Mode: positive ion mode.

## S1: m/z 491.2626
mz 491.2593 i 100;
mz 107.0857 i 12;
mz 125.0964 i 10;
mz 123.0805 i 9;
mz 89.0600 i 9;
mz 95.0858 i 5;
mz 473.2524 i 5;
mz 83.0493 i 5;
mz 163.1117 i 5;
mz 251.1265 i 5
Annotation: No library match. Formula: undetermined. Neutral losses: H2O to 473.2524. By mass alone: 125.0964 C8H13O+, 123.0805 C8H11O+, 107.0857 C8H11+, 95.0858 C7H11+, 89.0600 C4H9O2+, 83.0493 C5H7O+. Often a marker: 89.0600 (polyethylene glycol unit); isomers are possible. RT 245 s.

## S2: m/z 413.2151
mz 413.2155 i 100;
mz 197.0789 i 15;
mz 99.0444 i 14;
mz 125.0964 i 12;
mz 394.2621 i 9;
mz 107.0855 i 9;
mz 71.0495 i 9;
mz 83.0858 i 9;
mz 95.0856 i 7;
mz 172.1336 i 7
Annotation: Likely formula C19H34O8 ([M+Na]+, ion C19H34NaO8+). This scan alone may not settle the call. Estimated probability 0.76. RT 246 s.
Peaks: 71.0495: C4H7O+ | 83.0858: C6H11+ | 95.0856: C7H11+ | 99.0444: C5H7O2+ | 107.0855: C8H11+ | 125.0964: C8H13O+ | 197.0789: C8H14NaO4+ | 413.2155: C19H34NaO8+ (precursor)

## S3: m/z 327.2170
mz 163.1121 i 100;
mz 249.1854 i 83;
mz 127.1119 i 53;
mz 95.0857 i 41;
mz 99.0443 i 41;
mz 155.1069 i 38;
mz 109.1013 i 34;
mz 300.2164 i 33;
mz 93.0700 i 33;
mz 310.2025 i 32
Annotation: Likely formula C18H30O5 ([M+H]+, ion C18H31O5+). Estimated probability 0.78. RT 246 s.
Peaks: 93.0700: C7H9+ | 95.0857: C7H11+ | 99.0443: C5H7O2+ | 109.1013: C8H13+ | 127.1119: C8H15O+ | 155.1069: C9H15O2+ | 163.1121: C11H15O+ | 249.1854: C16H25O2+ (loss of C2H6O3)

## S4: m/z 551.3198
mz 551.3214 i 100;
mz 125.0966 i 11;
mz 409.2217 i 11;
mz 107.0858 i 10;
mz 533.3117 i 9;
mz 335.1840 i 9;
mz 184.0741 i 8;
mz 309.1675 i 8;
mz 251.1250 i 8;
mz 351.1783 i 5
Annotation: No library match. Formula: undetermined. Neutral losses: H2O to 533.3117. By mass alone: 125.0966 C8H13O+, 107.0858 C8H11+. RT 246 s.

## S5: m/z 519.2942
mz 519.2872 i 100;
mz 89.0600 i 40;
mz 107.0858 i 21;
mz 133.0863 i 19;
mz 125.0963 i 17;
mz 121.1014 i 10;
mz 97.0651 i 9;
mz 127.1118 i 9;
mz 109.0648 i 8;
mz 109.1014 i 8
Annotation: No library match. Formula: undetermined. By mass alone: 133.0863 C6H13O3+, 127.1118 C8H15O+, 125.0963 C8H13O+, 121.1014 C9H13+, 109.1014 C8H13+, 109.0648 C7H9O+, 107.0858 C8H11+, 97.0651 C6H9O+, 89.0600 C4H9O2+. Often a marker: 133.0863 (polyethylene glycol unit), 89.0600 (polyethylene glycol unit); isomers are possible. RT 246 s.

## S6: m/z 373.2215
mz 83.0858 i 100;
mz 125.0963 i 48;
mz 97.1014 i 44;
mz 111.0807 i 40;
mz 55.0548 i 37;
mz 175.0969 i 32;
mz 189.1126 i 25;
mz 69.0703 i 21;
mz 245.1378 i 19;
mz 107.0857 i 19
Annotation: Ion formula probably C19H33O7+. Estimated probability 0.88. RT 247 s.
Peaks: 55.0548: C4H7+ | 69.0703: C5H9+ | 83.0858: C6H11+ | 97.1014: C7H13+ | 107.0857: C8H11+ | 111.0807: C7H11O+ | 125.0963: C8H13O+ | 175.0969: C8H15O4+ | 189.1126: C9H17O4+ | 245.1378: C12H21O5+

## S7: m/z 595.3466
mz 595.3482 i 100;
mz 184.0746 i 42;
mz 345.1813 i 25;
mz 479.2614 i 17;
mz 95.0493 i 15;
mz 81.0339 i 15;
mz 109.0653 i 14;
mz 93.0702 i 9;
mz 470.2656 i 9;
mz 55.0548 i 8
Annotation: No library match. Formula: undetermined. By mass alone: 109.0653 C7H9O+, 95.0493 C6H7O+, 93.0702 C7H9+, 81.0339 C5H5O+, 55.0548 C4H7+. RT 247 s.

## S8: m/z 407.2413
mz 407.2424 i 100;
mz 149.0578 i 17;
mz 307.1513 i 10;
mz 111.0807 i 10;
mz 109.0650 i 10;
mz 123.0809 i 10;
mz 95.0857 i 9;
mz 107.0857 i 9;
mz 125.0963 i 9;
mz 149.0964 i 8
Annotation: Ion formula probably C23H35O6+. This scan alone may not settle the call. Estimated probability 0.66. RT 248 s.
Peaks: 95.0857: C7H11+ | 107.0857: C8H11+ | 109.0650: C7H9O+ | 111.0807: C7H11O+ | 123.0809: C8H11O+ | 125.0963: C8H13O+ | 149.0964: C10H13O+ | 407.2424: C23H35O6+ (precursor)

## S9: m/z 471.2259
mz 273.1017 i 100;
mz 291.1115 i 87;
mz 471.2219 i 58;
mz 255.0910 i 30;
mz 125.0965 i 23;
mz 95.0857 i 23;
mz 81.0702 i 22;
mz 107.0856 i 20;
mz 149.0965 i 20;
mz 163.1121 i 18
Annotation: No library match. Formula: undetermined. By mass alone: 163.1121 C11H15O+, 149.0965 C10H13O+, 125.0965 C8H13O+, 107.0856 C8H11+, 95.0857 C7H11+, 81.0702 C6H9+. RT 249 s.

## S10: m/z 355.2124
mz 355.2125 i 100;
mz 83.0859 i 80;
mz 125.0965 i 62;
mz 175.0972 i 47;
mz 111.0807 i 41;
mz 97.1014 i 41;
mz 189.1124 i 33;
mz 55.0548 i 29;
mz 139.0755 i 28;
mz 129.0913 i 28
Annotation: Ion formula probably C19H31O6+. Estimated probability 0.88. RT 249 s.
Peaks: 55.0548: C4H7+ | 83.0859: C6H11+ | 97.1014: C7H13+ | 111.0807: C7H11O+ | 125.0965: C8H13O+ | 129.0913: C7H13O2+ | 139.0755: C8H11O2+ | 175.0972: C8H15O4+ | 189.1124: C9H17O4+ | 355.2125: C19H31O6+ (precursor)

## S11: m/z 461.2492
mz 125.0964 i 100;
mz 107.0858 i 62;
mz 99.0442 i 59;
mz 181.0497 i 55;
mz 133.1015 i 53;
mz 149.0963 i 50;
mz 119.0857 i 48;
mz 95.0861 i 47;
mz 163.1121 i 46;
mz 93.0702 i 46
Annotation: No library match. Ranked ion formulas (unconfirmed): C21H37N2O9+ (100% of fragment height). Assuming C21H37N2O9+: fragment formulas: 181.0497 C9H9O4+, 163.1121 C11H15O+, 149.0963 C10H13O+, 133.1015 C10H13+, 125.0964 C8H13O+, 119.0857 C9H11+, 107.0858 C8H11+, 99.0442 C5H7O2+, 95.0861 C7H11+, 93.0702 C7H9+. RT 249 s.

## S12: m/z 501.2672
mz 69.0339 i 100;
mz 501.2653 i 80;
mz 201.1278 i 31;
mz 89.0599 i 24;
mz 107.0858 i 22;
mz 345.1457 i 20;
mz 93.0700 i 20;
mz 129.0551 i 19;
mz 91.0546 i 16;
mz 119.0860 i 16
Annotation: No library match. Ranked ion formulas (unconfirmed): C23H42NaO10+ (94% of fragment height). By mass alone: 129.0551 C6H9O3+, 119.0860 C9H11+, 107.0858 C8H11+, 93.0700 C7H9+, 91.0546 C7H7+, 89.0599 C4H9O2+, 69.0339 C4H5O+. Often a marker: 91.0546 (benzyl or tropylium), 89.0599 (polyethylene glycol unit); isomers are possible. RT 250 s.

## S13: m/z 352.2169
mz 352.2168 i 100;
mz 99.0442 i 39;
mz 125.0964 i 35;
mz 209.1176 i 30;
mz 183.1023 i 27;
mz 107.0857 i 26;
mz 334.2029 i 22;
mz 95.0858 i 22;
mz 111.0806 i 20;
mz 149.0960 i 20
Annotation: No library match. Formula: undetermined. By mass alone: 125.0964 C8H13O+, 111.0806 C7H11O+, 107.0857 C8H11+, 99.0442 C5H7O2+, 95.0858 C7H11+. RT 250 s.

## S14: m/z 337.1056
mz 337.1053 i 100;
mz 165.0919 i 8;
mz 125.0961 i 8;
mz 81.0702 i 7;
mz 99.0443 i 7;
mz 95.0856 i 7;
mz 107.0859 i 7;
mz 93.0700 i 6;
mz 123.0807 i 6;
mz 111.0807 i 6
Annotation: Ion formula probably C18H18NaO5+. This scan alone may not settle the call. Estimated probability 0.79. RT 250 s.
Peaks: 81.0702: C6H9+ | 93.0700: C7H9+ | 95.0856: C7H11+ | 99.0443: C5H7O2+ | 107.0859: C8H11+ | 111.0807: C7H11O+ | 123.0807: C8H11O+ | 125.0961: C8H13O+ | 165.0919: C10H13O2+ | 337.1053: C18H18NaO5+ (precursor)

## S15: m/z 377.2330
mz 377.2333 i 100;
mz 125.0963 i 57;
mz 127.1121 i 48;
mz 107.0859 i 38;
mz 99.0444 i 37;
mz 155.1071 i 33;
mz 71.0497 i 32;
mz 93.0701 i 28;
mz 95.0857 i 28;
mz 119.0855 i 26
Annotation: Ion formula probably C22H33O5+. Estimated probability 0.84. RT 250 s.
Peaks: 71.0497: C4H7O+ | 93.0701: C7H9+ | 95.0857: C7H11+ | 99.0444: C5H7O2+ | 107.0859: C8H11+ | 119.0855: C9H11+ | 125.0963: C8H13O+ | 127.1121: C8H15O+ | 155.1071: C9H15O2+ | 377.2333: C22H33O5+ (precursor)

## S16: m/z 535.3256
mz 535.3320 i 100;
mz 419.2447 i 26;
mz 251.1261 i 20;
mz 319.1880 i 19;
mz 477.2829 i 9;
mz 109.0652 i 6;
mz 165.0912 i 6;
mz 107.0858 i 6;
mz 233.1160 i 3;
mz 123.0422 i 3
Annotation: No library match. Formula: undetermined. By mass alone: 109.0652 C7H9O+, 107.0858 C8H11+. RT 251 s.

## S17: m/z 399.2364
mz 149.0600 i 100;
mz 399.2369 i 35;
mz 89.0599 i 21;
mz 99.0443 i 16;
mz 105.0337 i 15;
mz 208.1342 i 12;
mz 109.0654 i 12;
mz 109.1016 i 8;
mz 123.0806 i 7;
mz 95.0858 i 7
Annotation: Likely formula C19H36O7 ([M+Na]+, ion C19H36NaO7+). This scan alone may not settle the call. Estimated probability 0.71. RT 252 s.
Peaks: 89.0599: C4H9O2+ | 95.0858: C7H11+ | 99.0443: C5H7O2+ | 105.0337: C7H5O+ | 109.0654: C7H9O+ | 109.1016: C8H13+ | 123.0806: C8H11O+ | 149.0600: C9H9O2+ | 399.2369: C19H36NaO7+ (precursor)

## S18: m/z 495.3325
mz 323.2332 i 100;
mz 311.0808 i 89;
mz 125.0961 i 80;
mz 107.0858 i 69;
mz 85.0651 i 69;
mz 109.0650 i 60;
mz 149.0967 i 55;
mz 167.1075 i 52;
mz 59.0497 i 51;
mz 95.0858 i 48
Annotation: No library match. Formula: undetermined. By mass alone: 167.1075 C10H15O2+, 149.0967 C10H13O+, 125.0961 C8H13O+, 109.0650 C7H9O+, 107.0858 C8H11+, 95.0858 C7H11+, 85.0651 C5H9O+, 59.0497 C3H7O+. RT 252 s.

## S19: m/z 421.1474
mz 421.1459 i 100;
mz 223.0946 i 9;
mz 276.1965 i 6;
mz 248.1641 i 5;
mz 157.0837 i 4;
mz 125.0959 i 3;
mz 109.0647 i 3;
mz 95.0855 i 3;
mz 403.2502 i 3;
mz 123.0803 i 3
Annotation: Ion formula probably C19H26NaO9+. This scan alone may not settle the call. Estimated probability 0.78. RT 253 s.
Peaks: 95.0855: C7H11+ | 109.0647: C7H9O+ | 123.0803: C8H11O+ | 125.0959: C8H13O+ | 157.0837: C6H14NaO3+ | 223.0946: C10H16NaO4+ | 421.1459: C19H26NaO9+ (precursor)

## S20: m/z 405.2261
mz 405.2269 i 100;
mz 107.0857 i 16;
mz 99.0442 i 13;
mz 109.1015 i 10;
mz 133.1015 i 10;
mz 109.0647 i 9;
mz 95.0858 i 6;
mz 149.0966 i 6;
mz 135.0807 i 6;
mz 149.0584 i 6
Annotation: Ion formula probably C23H33O6+. This scan alone may not settle the call. Estimated probability 0.79. RT 253 s.
Peaks: 95.0858: C7H11+ | 99.0442: C5H7O2+ | 107.0857: C8H11+ | 109.0647: C7H9O+ | 109.1015: C8H13+ | 133.1015: C10H13+ | 135.0807: C9H11O+ | 149.0966: C10H13O+ | 405.2269: C23H33O6+ (precursor)

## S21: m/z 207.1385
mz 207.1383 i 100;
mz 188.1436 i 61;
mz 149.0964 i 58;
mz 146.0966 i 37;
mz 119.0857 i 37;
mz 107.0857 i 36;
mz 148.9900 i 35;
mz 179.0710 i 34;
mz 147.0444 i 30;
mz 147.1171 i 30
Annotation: Ion formula probably C13H19O2+. Estimated probability 0.86. RT 253 s.
Structure candidates for C13H18O2 [M+H]+, most likely first: CC1=CCC2(O1)C(C)=CC(=O)CC2(C)C (0.22) | something else (0.78)
Peaks: 107.0857: C8H11+ | 119.0857: C9H11+ (loss of C4H8O2) | 147.1171: C11H15+ (loss of C2H4O2) | 149.0964: C10H13O+ (loss of C3H6O) | 207.1383: C13H19O2+ (precursor)

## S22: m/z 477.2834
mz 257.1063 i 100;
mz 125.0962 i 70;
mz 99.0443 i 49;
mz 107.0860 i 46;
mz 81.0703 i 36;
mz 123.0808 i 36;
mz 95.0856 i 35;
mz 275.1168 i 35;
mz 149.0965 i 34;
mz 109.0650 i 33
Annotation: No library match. Formula: undetermined. By mass alone: 149.0965 C10H13O+, 125.0962 C8H13O+, 123.0808 C8H11O+, 109.0650 C7H9O+, 107.0860 C8H11+, 99.0443 C5H7O2+, 95.0856 C7H11+, 81.0703 C6H9+. RT 254 s.

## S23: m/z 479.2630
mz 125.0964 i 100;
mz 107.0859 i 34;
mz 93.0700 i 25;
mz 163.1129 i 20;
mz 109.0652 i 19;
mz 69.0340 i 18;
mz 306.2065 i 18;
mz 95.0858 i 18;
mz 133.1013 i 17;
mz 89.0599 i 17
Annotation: Ion formula probably C26H39O8+. This ion alone may not settle the call. Estimated probability 0.64. RT 254 s.
Peaks: 69.0340: C4H5O+ | 89.0599: C4H9O2+ | 93.0700: C7H9+ | 95.0858: C7H11+ | 107.0859: C8H11+ | 109.0652: C7H9O+ | 125.0964: C8H13O+ | 133.1013: C10H13+ | 163.1129: C11H15O+

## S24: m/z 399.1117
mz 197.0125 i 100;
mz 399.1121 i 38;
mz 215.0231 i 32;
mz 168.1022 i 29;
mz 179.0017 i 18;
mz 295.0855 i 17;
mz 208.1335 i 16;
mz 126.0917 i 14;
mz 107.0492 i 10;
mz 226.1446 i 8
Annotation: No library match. Formula: undetermined. By mass alone: 126.0917 C7H12NO+, 107.0492 C7H7O+. RT 255 s.

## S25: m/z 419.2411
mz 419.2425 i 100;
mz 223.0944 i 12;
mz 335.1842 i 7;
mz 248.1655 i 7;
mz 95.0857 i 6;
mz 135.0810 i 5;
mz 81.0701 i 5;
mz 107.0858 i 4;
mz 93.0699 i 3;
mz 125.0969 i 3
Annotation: Ion formula probably C22H36NaO6+. Estimated probability 0.79. RT 255 s.
Peaks: 81.0701: C6H9+ | 93.0699: C7H9+ | 95.0857: C7H11+ | 107.0858: C8H11+ | 125.0969: C8H13O+ | 135.0810: C9H11O+ | 223.0944: C10H16NaO4+ | 335.1842: C17H28NaO5+ (loss of C5H8O) | 419.2425: C22H36NaO6+ (precursor)

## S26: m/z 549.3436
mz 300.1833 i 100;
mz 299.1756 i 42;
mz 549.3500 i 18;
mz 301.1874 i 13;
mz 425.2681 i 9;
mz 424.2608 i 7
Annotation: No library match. Ranked ion formulas (unconfirmed): C32H45N4O4+ (100% of fragment height). RT 256 s.

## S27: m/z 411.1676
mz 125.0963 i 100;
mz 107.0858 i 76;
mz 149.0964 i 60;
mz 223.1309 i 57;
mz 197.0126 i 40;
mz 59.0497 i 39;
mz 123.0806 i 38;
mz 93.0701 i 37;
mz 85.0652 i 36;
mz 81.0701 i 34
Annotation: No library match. Formula: undetermined. By mass alone: 149.0964 C10H13O+, 125.0963 C8H13O+, 123.0806 C8H11O+, 107.0858 C8H11+, 93.0701 C7H9+, 85.0652 C5H9O+, 81.0701 C6H9+, 59.0497 C3H7O+. RT 256 s.

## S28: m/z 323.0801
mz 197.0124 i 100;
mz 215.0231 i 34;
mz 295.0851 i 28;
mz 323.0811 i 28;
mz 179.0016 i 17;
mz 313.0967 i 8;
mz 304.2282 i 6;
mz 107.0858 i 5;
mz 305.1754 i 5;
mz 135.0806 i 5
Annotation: Likely metal adduct ion. Estimated probability 0.71. RT 256 s.

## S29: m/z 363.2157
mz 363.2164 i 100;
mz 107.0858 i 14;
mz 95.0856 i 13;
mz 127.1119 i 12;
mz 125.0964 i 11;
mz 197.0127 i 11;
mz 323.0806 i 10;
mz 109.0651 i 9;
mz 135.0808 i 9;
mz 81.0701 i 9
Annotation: Ion formula probably C21H31O5+. Estimated probability 0.74. RT 257 s.
Peaks: 81.0701: C6H9+ | 95.0856: C7H11+ | 107.0858: C8H11+ | 109.0651: C7H9O+ | 125.0964: C8H13O+ | 127.1119: C8H15O+ | 135.0808: C9H11O+ | 363.2164: C21H31O5+ (precursor)

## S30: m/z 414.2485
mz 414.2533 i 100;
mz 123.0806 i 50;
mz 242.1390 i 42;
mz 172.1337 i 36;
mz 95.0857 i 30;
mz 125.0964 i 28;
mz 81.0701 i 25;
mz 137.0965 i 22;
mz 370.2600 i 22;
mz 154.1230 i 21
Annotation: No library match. Ranked ion formulas (unconfirmed): C21H36NO7+ (96% of fragment height). Assuming C21H36NO7+: peaks explained: 370.2600 C20H36NO5+, 242.1390 C12H20NO4+, 172.1337 C9H18NO2+, 154.1230 C9H16NO+, 137.0965 C9H13O+, 125.0964 C8H13O+, 123.0806 C8H11O+, 95.0857 C7H11+, 81.0701 C6H9+. Neutral losses: CO2 to 370.2600. RT 257 s.

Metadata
Organism: Homo sapiens
Acquired on: Q Exactive
Study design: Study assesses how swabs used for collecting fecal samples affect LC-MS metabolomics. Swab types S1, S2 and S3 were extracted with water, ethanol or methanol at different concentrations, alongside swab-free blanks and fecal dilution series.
Sample metadata: method: C18 RP-UHPLC Q Exactive positive; extract: 100% water; swab type: S3; material: feces
Project: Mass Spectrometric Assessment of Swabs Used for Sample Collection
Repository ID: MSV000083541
